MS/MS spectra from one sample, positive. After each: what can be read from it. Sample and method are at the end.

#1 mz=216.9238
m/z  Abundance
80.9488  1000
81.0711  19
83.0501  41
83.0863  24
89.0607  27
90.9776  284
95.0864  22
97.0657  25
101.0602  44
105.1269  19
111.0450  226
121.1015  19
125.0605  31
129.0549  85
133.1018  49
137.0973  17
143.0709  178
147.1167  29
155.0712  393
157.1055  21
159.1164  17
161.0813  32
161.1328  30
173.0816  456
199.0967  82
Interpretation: Probably not a sample metabolite as such: salt cluster ion, C2H2O4ClNa4+. The spectrum may be mixed. tR 952 s. Collision energy 25.

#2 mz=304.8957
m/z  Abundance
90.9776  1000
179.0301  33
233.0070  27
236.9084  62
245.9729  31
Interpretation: Reads as inorganic or metal-containing ion. tR 952 s. Collision energy 25.

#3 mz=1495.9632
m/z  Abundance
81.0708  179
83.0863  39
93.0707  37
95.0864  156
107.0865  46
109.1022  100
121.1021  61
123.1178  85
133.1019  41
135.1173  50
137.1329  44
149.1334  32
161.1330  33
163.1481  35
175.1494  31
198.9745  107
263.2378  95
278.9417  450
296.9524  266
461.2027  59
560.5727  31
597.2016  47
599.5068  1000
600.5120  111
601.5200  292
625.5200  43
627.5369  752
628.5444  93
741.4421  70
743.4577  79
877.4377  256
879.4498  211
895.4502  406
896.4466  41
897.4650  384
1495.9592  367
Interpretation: Small ions: 123.1178 C9H15+, 121.1021 C9H13+, 109.1022 C8H13+, 95.0864 C7H11+, 81.0708 C6H9+. tR 946 s. Collision energy 25.

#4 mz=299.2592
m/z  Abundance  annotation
80.9488  648
81.0708  1000  C6H9+
83.0865  668  C6H11+
93.0708  210  C7H9+
95.0867  963  C7H11+
97.1021  869  C7H13+
99.0811  218  C6H11O+
109.1021  804  C8H13+ (loss of C10H22O3)
110.9319  220
111.1177  359  C8H15+ (loss of C10H20O3)
119.0863  272  C9H11+ (loss of C9H24O3)
121.1021  448  C9H13+ (loss of C9H22O3)
123.0817  358  C8H11O+ (loss of C10H24O2)
123.1177  412  C9H15+ (loss of C9H20O3)
125.1337  250  C9H17+ (loss of C9H18O3)
133.1018  443  C10H13+ (loss of C8H22O3)
135.1179  356  C10H15+ (loss of C8H20O3)
137.1337  253  C10H17+ (loss of C8H18O3)
141.1283  295  C9H17O+ (loss of C9H18O2)
147.1175  436  C11H15+ (loss of C7H20O3)
149.1334  373  C11H17+ (loss of C7H18O3)
155.1432  439
161.1328  229
164.9216  211
165.1285  275
175.1490  267
179.1440  266
221.1548  281
235.2453  218
245.2281  604  C18H29+ (loss of 3 H2O)
253.2545  229  C17H33O+ (loss of CH2O2)
257.1759  659
257.2112  242
263.2380  569
283.7532  249
299.2599  432  precursor
Interpretation: Likely formula C18H34O3 ([M+H]+, ion C18H35O3+). The spectrum may be mixed. tR 951 s. Collision energy 25.
Possible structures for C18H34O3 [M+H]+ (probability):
FA 18:1+1O, CCCCCCCCC1OC1CCCCCCCC(=O)O 11%
10-Oxooctadecanoic acid, CCCCCCCCC(=O)CCCCCCCCC(=O)O 5%
12-Oxooctadecanoic acid, CCCCCCC(=O)CCCCCCCCCCC(=O)O 4%
not listed 80%

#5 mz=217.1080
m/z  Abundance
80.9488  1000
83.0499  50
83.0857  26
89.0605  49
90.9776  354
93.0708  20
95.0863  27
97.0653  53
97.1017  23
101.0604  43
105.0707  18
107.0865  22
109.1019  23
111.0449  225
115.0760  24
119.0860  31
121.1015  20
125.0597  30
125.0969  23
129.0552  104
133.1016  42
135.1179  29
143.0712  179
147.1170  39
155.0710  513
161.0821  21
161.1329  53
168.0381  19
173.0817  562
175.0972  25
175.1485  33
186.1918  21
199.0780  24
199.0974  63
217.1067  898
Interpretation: Small ions: 143.0712 C7H11O3+, 111.0449 C6H7O2+, 97.0653 C6H9O+. tR 956 s. Collision energy 25.

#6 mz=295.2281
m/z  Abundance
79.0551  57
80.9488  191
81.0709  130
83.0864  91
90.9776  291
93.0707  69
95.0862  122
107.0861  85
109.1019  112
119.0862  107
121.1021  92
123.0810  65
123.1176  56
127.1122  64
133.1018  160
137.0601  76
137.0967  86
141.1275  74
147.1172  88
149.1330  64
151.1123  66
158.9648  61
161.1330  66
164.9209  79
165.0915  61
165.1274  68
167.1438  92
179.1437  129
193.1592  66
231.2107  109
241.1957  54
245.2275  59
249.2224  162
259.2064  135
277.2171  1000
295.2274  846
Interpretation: Losses from the precursor: CH2O2 to 249.2224. Small ions: 133.1018 C10H13+, 123.1176 C9H15+, 121.1021 C9H13+, 119.0862 C9H11+, 109.1019 C8H13+, 107.0861 C8H11+, 95.0862 C7H11+, 93.0707 C7H9+, 83.0864 C6H11+, 81.0709 C6H9+, 79.0551 C6H7+. tR 954 s. Collision energy 25.

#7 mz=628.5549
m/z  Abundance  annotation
81.0709  94  C6H9+
83.0868  179  C6H11+
85.1020  155  C6H13+
89.0606  310
95.0864  269  C7H11+
109.1020  155  C8H13+
133.0867  239
136.9840  118
137.0742  110
169.0388  98
177.1136  119
299.2562  105
313.2752  1000  C19H37O3+
337.2773  151  C21H37O3+
355.2868  676  C21H39O4+
383.3146  331
416.1238  115
439.3729  112
499.7979  100
575.1449  108
575.5068  299  C37H67O4+ (loss of 2 H2O + NH3)
593.5220  543
Interpretation: Likely formula C37H70O6 ([M+NH4]+, ion C37H74NO6+). Likely class: Glycerolipids. tR 952 s. Collision energy 25.

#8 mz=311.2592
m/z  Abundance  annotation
79.0552  145  C6H7+
81.0707  430  C6H9+
83.0864  179  C6H11+
90.9775  152
93.0708  138  C7H9+
95.0865  401  C7H11+
107.0863  185  C8H11+
109.1020  328  C8H13+
111.0813  191  C7H11O+
119.0864  134  C9H11+ (loss of C10H24O3)
121.1019  333  C9H13+ (loss of C10H22O3)
123.1177  243  C9H15+ (loss of C10H20O3)
125.0967  206  C8H13O+ (loss of C11H22O2)
133.1022  139  C10H13+ (loss of C9H22O3)
135.1174  261  C10H15+ (loss of C9H20O3)
137.0974  128  C9H13O+ (loss of C10H22O2)
141.1279  241  C9H17O+ (loss of C10H18O2)
142.9393  1000
149.1333  205  C11H17+ (loss of C8H18O3)
153.1282  131  C10H17O+ (loss of C9H18O2)
161.1336  183  C12H17+ (loss of C7H18O3)
163.1127  155  C11H15O+ (loss of C8H20O2)
164.9211  294
175.0366  133
179.1436  146  C12H19O+ (loss of C7H16O2)
233.2277  152  C17H29+ (loss of C2H6O3)
247.2066  179
251.2028  200  C16H27O2+ (loss of C3H8O)
257.1932  134
261.2237  230  C18H29O+ (loss of CH6O2)
265.2173  179
275.2009  741
279.2326  405
293.2123  821
293.2473  185
311.2589  411  precursor
Interpretation: Tentative composition C19H35O3+. The call may need more than this one scan. The spectrum may be mixed. tR 948 s. Collision energy 25.

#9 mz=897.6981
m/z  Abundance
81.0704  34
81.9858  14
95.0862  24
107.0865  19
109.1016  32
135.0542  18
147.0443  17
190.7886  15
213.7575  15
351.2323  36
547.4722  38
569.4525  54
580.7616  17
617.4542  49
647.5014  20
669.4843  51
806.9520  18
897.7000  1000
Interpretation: Tentative composition C57H94NaO6+. This scan alone may not settle the call. tR 947 s. Collision energy 25.

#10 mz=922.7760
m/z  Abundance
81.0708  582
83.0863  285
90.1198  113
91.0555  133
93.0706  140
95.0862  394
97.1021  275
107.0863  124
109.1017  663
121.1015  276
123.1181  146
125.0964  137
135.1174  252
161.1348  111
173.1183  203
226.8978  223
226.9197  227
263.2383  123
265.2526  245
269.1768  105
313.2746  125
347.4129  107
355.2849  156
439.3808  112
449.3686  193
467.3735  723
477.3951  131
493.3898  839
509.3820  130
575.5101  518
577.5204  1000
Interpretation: Small ions: 135.1174 C10H15+, 123.1181 C9H15+, 109.1017 C8H13+, 107.0863 C8H11+, 97.1021 C7H13+, 95.0862 C7H11+, 93.0706 C7H9+, 91.0555 C7H7+, 83.0863 C6H11+, 81.0708 C6H9+. tR 957 s. Collision energy 25.

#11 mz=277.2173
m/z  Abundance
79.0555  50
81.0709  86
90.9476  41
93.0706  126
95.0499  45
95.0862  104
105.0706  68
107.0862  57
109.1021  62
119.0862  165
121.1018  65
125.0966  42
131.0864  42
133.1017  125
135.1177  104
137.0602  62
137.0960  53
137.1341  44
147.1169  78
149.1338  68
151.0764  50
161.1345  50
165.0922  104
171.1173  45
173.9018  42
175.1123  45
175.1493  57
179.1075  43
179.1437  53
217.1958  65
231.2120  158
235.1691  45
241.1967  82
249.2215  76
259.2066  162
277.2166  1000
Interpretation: Losses from the precursor: H2O to 259.2066, 2 H2O to 241.1967, CH2O2 to 231.2120, C2H4O2 to 217.1958. Small ions: 149.1338 C11H17+, 137.1341 C10H17+, 135.1177 C10H15+, 131.0864 C10H11+, 121.1018 C9H13+, 119.0862 C9H11+, 109.1021 C8H13+, 107.0862 C8H11+, 105.0706 C8H9+, 95.0862 C7H11+, 95.0499 C6H7O+, 93.0706 C7H9+, 81.0709 C6H9+, 79.0555 C6H7+. tR 947 s. Collision energy 25.

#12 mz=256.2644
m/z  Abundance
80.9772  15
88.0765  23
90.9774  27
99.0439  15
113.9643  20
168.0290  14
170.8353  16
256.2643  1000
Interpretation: Tentative composition C16H34NO+. Another ion of the same compound would help confirm this. tR 955 s. Collision energy 25.

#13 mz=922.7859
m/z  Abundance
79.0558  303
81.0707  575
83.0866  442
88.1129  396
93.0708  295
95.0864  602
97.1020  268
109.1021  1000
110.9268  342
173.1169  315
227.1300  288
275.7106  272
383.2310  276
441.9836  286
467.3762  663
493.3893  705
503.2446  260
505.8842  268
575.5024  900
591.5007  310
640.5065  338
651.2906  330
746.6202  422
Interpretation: Composition C59H104NO6+; not identified further. This scan alone may not settle the call. tR 950 s. Collision energy 25.

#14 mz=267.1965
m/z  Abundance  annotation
81.0710  300  C6H9+ (loss of C10H18O3)
83.0867  79  C6H11+ (loss of C10H16O3)
85.0656  79  C5H9O+ (loss of C11H18O2)
93.0708  104  C7H9+ (loss of C9H18O3)
95.0866  279  C7H11+ (loss of C9H16O3)
97.1016  79  C7H13+ (loss of C9H14O3)
99.0814  104  C6H11O+ (loss of C10H16O2)
107.0863  78  C8H11+ (loss of C8H16O3)
109.0654  84  C7H9O+ (loss of C9H18O2)
109.1022  242  C8H13+ (loss of C8H14O3)
111.0810  111  C7H11O+ (loss of C9H16O2)
113.0972  100  C7H13O+ (loss of C9H14O2)
119.0861  129  C9H11+ (loss of C7H16O3)
121.1019  151  C9H13+ (loss of C7H14O3)
123.0436  66
123.0814  129  C8H11O+ (loss of C8H16O2)
123.1174  81  C9H15+ (loss of C7H12O3)
133.1020  185  C10H13+ (loss of C6H14O3)
135.1172  84  C10H15+ (loss of C6H12O3)
137.0602  88  C8H9O2+ (loss of C8H18O)
137.0966  133  C9H13O+ (loss of C7H14O2)
139.1120  65  C9H15O+ (loss of C7H12O2)
147.1175  105  C11H15+ (loss of C5H12O3)
149.1335  76  C11H17+ (loss of C5H10O3)
161.1332  100  C12H17+ (loss of C4H10O3)
165.1286  95  C11H17O+ (loss of C5H10O2)
169.0867  76  C9H13O3+ (loss of C7H14)
171.1185  69  C13H15+ (loss of C3H12O3)
203.1805  142  C15H23+ (loss of CH2O2 + H2O)
221.1904  158
225.1865  99  C14H25O2+ (loss of C2H2O)
231.1753  98
231.2128  76
239.2013  171
249.1856  841
267.1971  1000  precursor
Interpretation: Composition C16H27O3+; not identified further. tR 956 s. Collision energy 25.

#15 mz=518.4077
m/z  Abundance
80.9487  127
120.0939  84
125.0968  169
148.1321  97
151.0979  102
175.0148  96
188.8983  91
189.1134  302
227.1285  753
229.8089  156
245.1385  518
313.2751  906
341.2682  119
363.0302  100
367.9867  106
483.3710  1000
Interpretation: Tentative composition C28H56NO7+. The call may need more than this one scan. tR 953 s. Collision energy 25.

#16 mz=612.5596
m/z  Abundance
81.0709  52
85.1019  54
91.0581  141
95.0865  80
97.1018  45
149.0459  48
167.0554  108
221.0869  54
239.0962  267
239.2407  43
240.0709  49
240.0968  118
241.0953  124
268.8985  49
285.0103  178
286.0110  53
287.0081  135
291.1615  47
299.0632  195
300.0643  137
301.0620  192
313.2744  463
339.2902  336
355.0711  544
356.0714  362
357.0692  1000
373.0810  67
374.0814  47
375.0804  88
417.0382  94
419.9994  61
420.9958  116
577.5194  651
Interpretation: Small ions: 95.0865 C7H11+, 85.1019 C6H13+, 81.0709 C6H9+. The spectrum may be mixed. tR 948 s. Collision energy 25.

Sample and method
Organism or sample type: Mus musculus
MS platform: Thermo Q Exactive Plus Orbitrap
Material: liver
Genotype: wild type
Time: 16 weeks
Treatment: normal diet
Method: positive mode, reversed phase C18
This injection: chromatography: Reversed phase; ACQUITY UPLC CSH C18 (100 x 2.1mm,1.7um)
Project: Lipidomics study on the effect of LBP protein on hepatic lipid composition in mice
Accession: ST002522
